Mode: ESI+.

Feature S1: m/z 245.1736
57.0700 = 20% (C4H9+);
87.0439 = 18% (C4H7O2+);
89.0596 = 5% (C4H9O2+);
91.9187 = 4%;
96.8792 = 4%;
115.0387 = 100% (C5H7O3+);
121.0649 = 4% (C8H9O+);
122.0677 = 5%;
133.0492 = 13% (C5H9O4+);
139.0724 = 15%;
139.9648 = 5%;
151.0723 = 35%;
153.0885 = 9%;
183.0985 = 5%
Best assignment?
Ion formula probably C13H25O4+. (p = 0.51). Observed at 9.5 min.

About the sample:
Mass spectrometer: Q Exactive HF
Sample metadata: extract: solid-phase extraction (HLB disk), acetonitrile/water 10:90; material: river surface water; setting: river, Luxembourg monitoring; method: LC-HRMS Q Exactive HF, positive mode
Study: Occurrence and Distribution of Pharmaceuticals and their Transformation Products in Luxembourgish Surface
